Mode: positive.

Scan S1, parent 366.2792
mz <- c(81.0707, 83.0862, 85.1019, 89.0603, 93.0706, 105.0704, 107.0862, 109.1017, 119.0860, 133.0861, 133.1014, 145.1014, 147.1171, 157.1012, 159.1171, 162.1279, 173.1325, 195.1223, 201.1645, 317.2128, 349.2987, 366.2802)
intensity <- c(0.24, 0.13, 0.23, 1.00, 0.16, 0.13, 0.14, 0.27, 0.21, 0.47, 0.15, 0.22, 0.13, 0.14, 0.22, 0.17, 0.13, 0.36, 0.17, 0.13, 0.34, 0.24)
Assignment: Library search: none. Formula: undetermined. Low-mass fragments fit 173.1325 C13H17+, 162.1279 C11H16N+, 159.1171 C12H15+, 147.1171 C11H15+, 119.0860 C9H11+, 109.1017 C8H13+, 107.0862 C8H11+, 105.0704 C8H9+, 93.0706 C7H9+, 89.0603 C4H9O2+, 83.0862 C6H11+. Often a marker: 89.0603 (polyethylene glycol unit); isomers are possible. It comes off at 10.7 min.

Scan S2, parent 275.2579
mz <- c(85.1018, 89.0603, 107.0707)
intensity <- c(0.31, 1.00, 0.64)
label <- c("C6H13+", NA, "C4H11O3+")
Assignment: Likely 2-(2-dodecoxyethoxy)ethanol, CCCCCCCCCCCCOCCOCCO or a close isomer (C16H34O3, [M+H]+). Class: Organooxygen compounds. It comes off at 10.9 min.
Chance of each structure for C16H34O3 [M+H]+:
0.76 2-(2-dodecoxyethoxy)ethanol, CCCCCCCCCCCCOCCOCCO
0.24 none of these

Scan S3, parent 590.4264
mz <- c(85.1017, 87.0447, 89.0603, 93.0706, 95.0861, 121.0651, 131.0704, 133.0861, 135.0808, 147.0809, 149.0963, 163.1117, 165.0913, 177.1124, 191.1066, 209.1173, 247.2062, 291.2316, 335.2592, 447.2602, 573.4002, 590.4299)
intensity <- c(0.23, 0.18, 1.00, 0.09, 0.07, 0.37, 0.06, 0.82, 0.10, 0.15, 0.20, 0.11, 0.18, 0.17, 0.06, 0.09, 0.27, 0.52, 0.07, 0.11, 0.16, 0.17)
label <- c("C6H13+", "C4H7O2+", NA, "C7H9+", "C7H11+", "C8H9O+", "C6H11O3+", NA, "C9H11O+", "C10H11O+", "C10H13O+", "C11H15O+", "C10H13O2+", NA, "C12H15O2+", "C12H17O3+", "C17H27O+", NA, NA, "C22H39O9+", "C31H57O9+ loss of NH3", "C31H60NO9+ (precursor)")
Assignment: Tentatively CCCCCCCCCc1ccc(OCCOCCOCCOCCOCCOCCOCCOCCO)cc1 or a related isomer (C31H56O9, [M+NH4]+). Class: Phenol ethers. It comes off at 10.7 min.
Chance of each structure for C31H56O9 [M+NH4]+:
0.30 CCCCCCCCCc1ccc(OCCOCCOCCOCCOCCOCCOCCOCCO)cc1
0.20 CCCCCCC(C)(C)c1ccc(OCCOCCOCCOCCOCCOCCOCCOCCO)cc1
0.50 none of these

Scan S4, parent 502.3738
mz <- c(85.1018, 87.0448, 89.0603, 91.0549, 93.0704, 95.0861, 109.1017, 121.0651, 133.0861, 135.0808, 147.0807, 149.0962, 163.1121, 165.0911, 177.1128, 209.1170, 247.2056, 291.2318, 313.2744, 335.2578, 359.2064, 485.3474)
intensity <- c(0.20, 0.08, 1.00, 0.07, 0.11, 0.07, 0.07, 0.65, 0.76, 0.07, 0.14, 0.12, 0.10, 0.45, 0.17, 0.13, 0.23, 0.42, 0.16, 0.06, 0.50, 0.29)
label <- c("C6H13+", "C4H7O2+", NA, "C7H7+", "C7H9+", "C7H11+", "C8H13+", "C8H9O+", NA, "C9H11O+", "C10H11O+", "C10H13O+", "C11H15O+", "C10H13O2+", NA, "C12H17O3+", "C17H27O+", NA, "C19H37O3+", NA, NA, "C27H49O7+ loss of NH3")
Assignment: Tentatively CCCCCCCCCc1ccc(OCCOCCOCCOCCOCCOCCO)cc1 or a related isomer (C27H48O7, [M+NH4]+). It comes off at 10.7 min.
Chance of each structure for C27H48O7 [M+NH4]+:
0.21 CCCCCCC(C)(C)c1ccc(OCCOCCOCCOCCOCCOCCO)cc1
0.14 CCCCCCCCCc1ccc(OCCOCCOCCOCCOCCOCCO)cc1
0.65 none of these

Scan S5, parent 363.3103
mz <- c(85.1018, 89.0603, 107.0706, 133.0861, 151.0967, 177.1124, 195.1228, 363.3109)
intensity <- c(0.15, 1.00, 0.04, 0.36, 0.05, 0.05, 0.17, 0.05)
label <- c("C6H13+", NA, NA, NA, "C6H15O4+", NA, "C8H19O5+", "C20H43O5+ (precursor)")
Assignment: Tentatively 3,6,9,12-Tetraoxatetracosan-1-ol, CCCCCCCCCCCCOCCOCCOCCOCCO or a related isomer (C20H42O5, [M+H]+). Class: Organooxygen compounds. It comes off at 10.9 min.
Chance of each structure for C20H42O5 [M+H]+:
0.30 3,6,9,12-Tetraoxatetracosan-1-ol, CCCCCCCCCCCCOCCOCCOCCOCCO
0.03 2-[2-[2-[2-(3-methylundecoxy)ethoxy]ethoxy]ethoxy]ethanol, CCCCCCCCC(C)CCOCCOCCOCCOCCO
0.67 none of these

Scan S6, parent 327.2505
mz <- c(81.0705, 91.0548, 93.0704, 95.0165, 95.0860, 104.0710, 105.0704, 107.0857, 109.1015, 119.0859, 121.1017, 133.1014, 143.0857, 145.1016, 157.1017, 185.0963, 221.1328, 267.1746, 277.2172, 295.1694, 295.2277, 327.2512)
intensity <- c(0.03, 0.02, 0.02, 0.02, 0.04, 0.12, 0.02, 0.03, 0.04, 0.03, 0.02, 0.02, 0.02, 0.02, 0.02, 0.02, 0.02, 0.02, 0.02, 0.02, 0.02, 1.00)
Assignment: The ion is C17H36NaO4+. Another ion of the same compound would help confirm this. It comes off at 10.6 min.

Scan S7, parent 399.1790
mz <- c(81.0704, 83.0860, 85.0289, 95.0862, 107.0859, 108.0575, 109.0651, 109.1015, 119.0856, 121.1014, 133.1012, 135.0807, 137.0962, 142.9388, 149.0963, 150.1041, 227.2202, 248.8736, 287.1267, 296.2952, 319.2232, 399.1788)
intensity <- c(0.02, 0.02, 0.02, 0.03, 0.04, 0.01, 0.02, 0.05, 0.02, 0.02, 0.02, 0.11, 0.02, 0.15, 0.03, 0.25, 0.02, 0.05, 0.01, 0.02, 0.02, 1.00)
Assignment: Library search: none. Formula: undetermined. Low-mass fragments fit 149.0963 C10H13O+, 137.0962 C9H13O+, 135.0807 C9H11O+, 121.1014 C9H13+, 119.0856 C9H11+, 109.1015 C8H13+, 109.0651 C7H9O+, 107.0859 C8H11+, 95.0862 C7H11+, 85.0289 C4H5O2+, 83.0860 C6H11+, 81.0704 C6H9+. It comes off at 10.8 min.

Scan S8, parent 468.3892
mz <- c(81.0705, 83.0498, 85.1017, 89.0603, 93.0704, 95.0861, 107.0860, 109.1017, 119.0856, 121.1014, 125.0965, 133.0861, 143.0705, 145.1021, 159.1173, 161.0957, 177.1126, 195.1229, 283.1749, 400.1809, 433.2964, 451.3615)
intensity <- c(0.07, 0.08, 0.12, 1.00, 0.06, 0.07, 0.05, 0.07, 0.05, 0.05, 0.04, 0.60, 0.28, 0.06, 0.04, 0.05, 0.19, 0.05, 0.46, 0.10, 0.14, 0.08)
label <- c("C6H9+", "C5H7O+", "C6H13+", NA, "C7H9+", "C7H11+", "C8H11+", "C8H13+", "C9H11+", "C9H13+", "C8H13O+", NA, "C7H11O3+", NA, "C12H15+", "C11H13O+", NA, "C8H19O5+", NA, NA, NA, NA)
Assignment: Likely formula C24H50O7 ([M+NH4]+, ion C24H54NO7+). It comes off at 10.8 min.
Chance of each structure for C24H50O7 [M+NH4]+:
0.38 Hexaethylene glycol monododecyl ether, CCCCCCCCCCCCOCCOCCOCCOCCOCCOCCO
0.05 CCCCCCCCCCC(C)OCCOCCOCCOCCOCCOCCO (in silico)
0.57 none of these

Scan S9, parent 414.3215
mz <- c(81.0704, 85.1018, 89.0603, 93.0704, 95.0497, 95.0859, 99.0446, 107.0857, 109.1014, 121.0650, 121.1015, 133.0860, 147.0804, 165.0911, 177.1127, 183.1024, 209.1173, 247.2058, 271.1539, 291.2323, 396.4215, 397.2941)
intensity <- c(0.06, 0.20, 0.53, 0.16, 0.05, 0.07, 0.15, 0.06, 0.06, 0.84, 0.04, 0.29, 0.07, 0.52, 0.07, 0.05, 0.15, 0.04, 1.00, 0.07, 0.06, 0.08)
label <- c("C6H9+", "C6H13+", NA, "C7H9+", "C6H7O+", "C7H11+", "C5H7O2+", "C8H11+", "C8H13+", "C8H9O+", "C9H13+", NA, "C10H11O+", "C10H13O2+", NA, "C10H15O3+", "C12H17O3+", NA, "C14H23O5+", NA, NA, NA)
Assignment: Likely formula C23H40O5 ([M+NH4]+, ion C23H44NO5+). It comes off at 10.7 min.
Chance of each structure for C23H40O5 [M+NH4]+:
0.30 CCCCCCC(C)(C)c1ccc(OCCOCCOCCOCCO)cc1
0.70 none of these

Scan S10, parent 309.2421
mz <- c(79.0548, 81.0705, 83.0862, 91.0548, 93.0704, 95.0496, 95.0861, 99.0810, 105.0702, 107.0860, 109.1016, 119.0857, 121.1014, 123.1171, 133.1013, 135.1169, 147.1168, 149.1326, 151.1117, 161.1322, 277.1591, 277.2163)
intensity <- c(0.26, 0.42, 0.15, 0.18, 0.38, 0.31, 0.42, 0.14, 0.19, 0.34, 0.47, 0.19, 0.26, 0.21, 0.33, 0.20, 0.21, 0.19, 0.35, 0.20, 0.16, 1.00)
label <- c("C6H7+", "C6H9+", "C6H11+", "C7H7+", "C7H9+", "C6H7O+", "C7H11+", "C6H11O+", "C8H9+", "C8H11+", "C8H13+", "C9H11+", "C9H13+", "C9H15+", NA, "C10H15+", "C11H15+", "C11H17+", "C10H15O+", "C12H17+", NA, "C18H29O2+ loss of CH4O")
Assignment: Likely the lipid FA 18:3;O methyl ester (C19H32O3, [M+H]+). It comes off at 10.9 min.

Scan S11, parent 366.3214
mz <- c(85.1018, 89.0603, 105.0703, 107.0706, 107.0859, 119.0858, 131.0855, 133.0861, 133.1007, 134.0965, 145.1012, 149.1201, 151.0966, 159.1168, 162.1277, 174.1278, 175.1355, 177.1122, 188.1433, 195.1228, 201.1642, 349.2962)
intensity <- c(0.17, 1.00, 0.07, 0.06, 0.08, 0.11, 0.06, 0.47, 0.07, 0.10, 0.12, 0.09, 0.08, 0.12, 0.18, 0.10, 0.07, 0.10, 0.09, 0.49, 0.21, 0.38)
label <- c("C6H13+", NA, "C8H9+", "C4H11O3+", "C8H11+", "C9H11+", "C10H11+", NA, NA, NA, NA, NA, "C6H15O4+", "C12H15+", "C11H16N+", NA, NA, NA, NA, "C8H19O5+", "C15H21+", "C19H41O5+ loss of NH3")
Assignment: Tentatively 2-[2-[2-(2-undecoxyethoxy)ethoxy]ethoxy]ethanol, CCCCCCCCCCCOCCOCCOCCOCCO or a related isomer (C19H40O5, [M+NH4]+). Class: Organooxygen compounds. It comes off at 10.6 min.
Chance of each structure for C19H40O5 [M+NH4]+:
0.27 2-[2-[2-(2-undecoxyethoxy)ethoxy]ethoxy]ethanol, CCCCCCCCCCCOCCOCCOCCOCCO
0.73 none of these

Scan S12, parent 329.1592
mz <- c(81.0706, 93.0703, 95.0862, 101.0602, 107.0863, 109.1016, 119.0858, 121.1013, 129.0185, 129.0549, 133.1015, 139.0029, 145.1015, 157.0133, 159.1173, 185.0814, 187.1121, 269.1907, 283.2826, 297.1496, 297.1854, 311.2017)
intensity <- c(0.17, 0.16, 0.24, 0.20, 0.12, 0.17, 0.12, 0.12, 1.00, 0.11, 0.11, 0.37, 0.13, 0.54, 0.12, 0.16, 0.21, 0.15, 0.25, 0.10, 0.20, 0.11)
label <- c("C6H9+", "C7H9+", "C7H11+", "C5H9O2+", "C8H11+", "C8H13+", "C9H11+", "C9H13+", "C5H5O4+", "C6H9O3+", NA, NA, NA, "C6H5O5+", "C12H15+", "C9H13O4+", "C13H15O+", NA, NA, NA, NA, NA)
Assignment: Ion formula probably C16H25O7+. It comes off at 10.8 min.

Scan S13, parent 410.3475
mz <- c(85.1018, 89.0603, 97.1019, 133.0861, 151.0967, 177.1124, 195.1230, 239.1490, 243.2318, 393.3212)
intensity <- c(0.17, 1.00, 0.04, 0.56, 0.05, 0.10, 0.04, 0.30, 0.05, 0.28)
label <- c("C6H13+", NA, NA, NA, "C6H15O4+", NA, NA, "C10H23O6+", NA, "C21H45O6+ loss of NH3")
Assignment: Tentatively 2-[2-[2-[2-(2-undecoxyethoxy)ethoxy]ethoxy]ethoxy]ethanol, CCCCCCCCCCCOCCOCCOCCOCCOCCO or a related isomer (C21H44O6, [M+NH4]+). Class: Organooxygen compounds. It comes off at 10.6 min.
Chance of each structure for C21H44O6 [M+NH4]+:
0.66 2-[2-[2-[2-(2-undecoxyethoxy)ethoxy]ethoxy]ethoxy]ethanol, CCCCCCCCCCCOCCOCCOCCOCCOCCO
0.05 CC(C)CCCCCCCCOCCOCCOCCOCCOCCO
0.29 none of these

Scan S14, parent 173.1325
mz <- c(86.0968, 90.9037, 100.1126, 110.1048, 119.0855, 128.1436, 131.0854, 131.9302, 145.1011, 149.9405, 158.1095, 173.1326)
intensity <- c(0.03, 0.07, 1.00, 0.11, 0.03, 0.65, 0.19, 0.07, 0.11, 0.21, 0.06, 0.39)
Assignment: The ion is C13H17+. A better scan would help confirm this. Some main peaks are unassigned, so the spectrum may be mixed. It comes off at 10.7 min.

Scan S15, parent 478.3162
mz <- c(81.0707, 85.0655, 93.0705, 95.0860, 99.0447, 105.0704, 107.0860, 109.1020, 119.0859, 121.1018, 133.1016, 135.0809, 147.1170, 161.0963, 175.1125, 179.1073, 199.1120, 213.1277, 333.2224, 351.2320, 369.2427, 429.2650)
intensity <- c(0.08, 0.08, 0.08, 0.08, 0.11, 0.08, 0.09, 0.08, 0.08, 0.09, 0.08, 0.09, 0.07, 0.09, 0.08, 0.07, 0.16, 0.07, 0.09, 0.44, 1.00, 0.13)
label <- c("C6H9+", "C5H9O+", "C7H9+", "C7H11+", "C5H7O2+", "C8H9+", "C8H11+", "C8H13+", "C9H11+", "C9H13+", NA, "C9H11O+", "C11H15+", "C11H13O+", "C12H15O+", "C11H15O2+", "C14H15O+", "C15H17O+", "C24H29O+", "C24H31O2+", "C24H33O3+", "C26H37O5+ loss of CH7NO")
Assignment: Likely formula C27H40O6 ([M+NH4]+, ion C27H44NO6+). It comes off at 10.7 min.

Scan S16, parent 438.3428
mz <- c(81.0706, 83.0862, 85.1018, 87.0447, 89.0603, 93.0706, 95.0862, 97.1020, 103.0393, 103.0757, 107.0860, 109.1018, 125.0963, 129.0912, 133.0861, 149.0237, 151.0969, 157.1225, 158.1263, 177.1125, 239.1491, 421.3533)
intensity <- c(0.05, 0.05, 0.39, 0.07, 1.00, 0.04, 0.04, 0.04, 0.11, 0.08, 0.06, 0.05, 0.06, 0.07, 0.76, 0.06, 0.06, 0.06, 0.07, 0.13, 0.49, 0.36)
label <- c("C6H9+", "C6H11+", "C6H13+", "C4H7O2+", "C4H9O2+", NA, "C7H11+", NA, "C4H7O3+", "C5H11O2+", "C8H11+", "C8H13+", "C8H13O+", "C7H13O2+", NA, NA, "C6H15O4+", "C9H17O2+", NA, "C8H17O4+", "C10H23O6+", NA)
Assignment: Likely formula C22H44O7 ([M+NH4]+, ion C22H48NO7+). It comes off at 10.8 min.
Chance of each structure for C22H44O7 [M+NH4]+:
0.30 3,6,9,12,15-Pentaoxaheptacosanoicacid, CCCCCCCCCCCCOCCOCCOCCOCCOCC(=O)O
0.03 CCCCCCCCCCCCOC(=O)COCCOCCOCCOCCO (in silico)
0.67 none of these

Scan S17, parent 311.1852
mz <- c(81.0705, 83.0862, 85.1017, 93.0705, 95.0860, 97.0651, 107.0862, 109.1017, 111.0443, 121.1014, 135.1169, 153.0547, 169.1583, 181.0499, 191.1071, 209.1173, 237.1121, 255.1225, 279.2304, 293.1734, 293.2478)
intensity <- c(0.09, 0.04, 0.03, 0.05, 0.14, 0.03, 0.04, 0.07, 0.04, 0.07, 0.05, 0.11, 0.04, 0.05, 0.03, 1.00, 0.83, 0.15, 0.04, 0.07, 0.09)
label <- c("C6H9+", NA, NA, "C7H9+", "C7H11+", NA, NA, "C8H13+", "C6H7O2+", "C9H13+", "C10H15+", "C8H9O3+", NA, "C9H9O4+", NA, "C12H17O3+", "C13H17O4+ loss of C4H10O", "C13H19O5+ loss of C4H8", NA, NA, NA)
Assignment: Likely formula C17H26O5 ([M+H]+, ion C17H27O5+). It comes off at 10.7 min.

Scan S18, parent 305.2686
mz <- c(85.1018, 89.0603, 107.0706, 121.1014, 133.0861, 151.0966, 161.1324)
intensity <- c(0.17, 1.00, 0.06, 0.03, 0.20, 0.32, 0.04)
label <- c("C6H13+", NA, "C4H11O3+", NA, NA, "C6H15O4+", NA)
Assignment: Likely 2-[2-(2-undecoxyethoxy)ethoxy]ethanol, CCCCCCCCCCCOCCOCCOCCO or a close isomer (C17H36O4, [M+H]+). Class: Organooxygen compounds. It comes off at 10.6 min.
Chance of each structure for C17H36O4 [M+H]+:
0.71 2-[2-(2-undecoxyethoxy)ethoxy]ethanol, CCCCCCCCCCCOCCOCCOCCO
0.03 2-[2-[2-(8-methyldecoxy)ethoxy]ethoxy]ethanol, CCC(C)CCCCCCCOCCOCCOCCO
0.26 none of these

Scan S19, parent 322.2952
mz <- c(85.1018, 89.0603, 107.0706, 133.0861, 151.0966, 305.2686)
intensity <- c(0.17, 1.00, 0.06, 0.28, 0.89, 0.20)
label <- c("C6H13+", NA, "C4H11O3+", NA, "C6H15O4+", "C17H37O4+ loss of NH3")
Assignment: Tentatively 2-[2-(2-undecoxyethoxy)ethoxy]ethanol, CCCCCCCCCCCOCCOCCOCCO or a related isomer (C17H36O4, [M+NH4]+). Class: Organooxygen compounds. It comes off at 10.6 min.
Chance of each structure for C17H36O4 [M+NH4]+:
0.69 2-[2-(2-undecoxyethoxy)ethoxy]ethanol, CCCCCCCCCCCOCCOCCOCCO
0.07 2-[2-[2-(9-methyldecoxy)ethoxy]ethoxy]ethanol, CC(C)CCCCCCCCOCCOCCOCCO
0.24 none of these

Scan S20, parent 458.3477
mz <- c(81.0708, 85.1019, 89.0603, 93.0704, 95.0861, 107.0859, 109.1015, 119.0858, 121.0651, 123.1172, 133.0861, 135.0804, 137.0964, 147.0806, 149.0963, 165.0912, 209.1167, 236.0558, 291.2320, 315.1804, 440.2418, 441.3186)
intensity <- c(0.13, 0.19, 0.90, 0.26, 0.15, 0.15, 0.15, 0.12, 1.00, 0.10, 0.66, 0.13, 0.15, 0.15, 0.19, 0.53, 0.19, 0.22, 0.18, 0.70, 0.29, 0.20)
label <- c("C6H9+", "C6H13+", NA, "C7H9+", "C7H11+", "C8H11+", "C8H13+", "C9H11+", "C8H9O+", "C9H15+", NA, "C9H11O+", "C9H13O+", "C10H11O+", "C10H13O+", "C10H13O2+", NA, NA, NA, "C16H27O6+", NA, NA)
Assignment: Tentatively CCCCCCCCCc1ccc(OCCOCCOCCOCCOCCO)cc1 or a related isomer (C25H44O6, [M+NH4]+). Class: Benzene and substituted derivatives. It comes off at 10.7 min.
Chance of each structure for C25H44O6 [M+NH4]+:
0.28 CCCCCCC(C)(C)c1ccc(OCCOCCOCCOCCOCCO)cc1
0.14 CCCCCCCCCc1ccc(OCCOCCOCCOCCOCCO)cc1
0.58 none of these

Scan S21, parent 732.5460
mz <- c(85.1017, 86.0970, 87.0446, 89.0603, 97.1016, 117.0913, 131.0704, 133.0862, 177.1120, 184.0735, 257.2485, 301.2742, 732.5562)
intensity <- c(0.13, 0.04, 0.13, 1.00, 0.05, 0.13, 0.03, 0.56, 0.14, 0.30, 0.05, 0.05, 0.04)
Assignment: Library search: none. Formula: undetermined. Low-mass fragments fit 117.0913 C6H13O2+, 89.0603 C4H9O2+, 87.0446 C4H7O2+, 85.1017 C6H13+. Often a marker: 89.0603 (polyethylene glycol unit); isomers are possible. It comes off at 10.8 min.

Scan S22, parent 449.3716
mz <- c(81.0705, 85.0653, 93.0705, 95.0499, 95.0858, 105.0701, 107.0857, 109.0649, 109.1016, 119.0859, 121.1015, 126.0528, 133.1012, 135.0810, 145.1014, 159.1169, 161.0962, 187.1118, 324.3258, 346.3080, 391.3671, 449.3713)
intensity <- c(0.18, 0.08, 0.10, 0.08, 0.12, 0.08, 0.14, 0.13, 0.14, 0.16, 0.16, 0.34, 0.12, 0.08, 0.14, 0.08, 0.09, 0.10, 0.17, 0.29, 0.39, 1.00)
label <- c("C6H9+", "C5H9O+", "C7H9+", "C6H7O+", "C7H11+", "C8H9+", "C8H11+", "C7H9O+", "C8H13+", "C9H11+", "C9H13+", "C4H9NNaO2+", NA, "C9H11O+", NA, "C12H15+", "C11H13O+", "C13H15O+", NA, NA, "C23H48N2NaO+ loss of C2H2O2", "C25H50N2NaO3+ (precursor)")
Assignment: Tentatively carboxymethyl-dimethyl-[3-(octadecanoylamino)propyl]azanium, CCCCCCCCCCCCCCCCCC(=O)NCCC[N+](C)(C)CC(=O)[O-] or a related isomer (C25H50N2O3, [M+Na]+). It comes off at 10.7 min.
Chance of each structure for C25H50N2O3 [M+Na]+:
0.27 carboxymethyl-dimethyl-[3-(octadecanoylamino)propyl]azanium, CCCCCCCCCCCCCCCCCC(=O)NCCC[N+](C)(C)CC(=O)[O-]
0.73 none of these

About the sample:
Source given for the study: environmental samples
Instrument: Q Exactive
Preparation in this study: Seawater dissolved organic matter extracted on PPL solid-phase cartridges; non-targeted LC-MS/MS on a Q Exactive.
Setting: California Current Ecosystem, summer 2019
Extract: PPL solid-phase extraction
Material: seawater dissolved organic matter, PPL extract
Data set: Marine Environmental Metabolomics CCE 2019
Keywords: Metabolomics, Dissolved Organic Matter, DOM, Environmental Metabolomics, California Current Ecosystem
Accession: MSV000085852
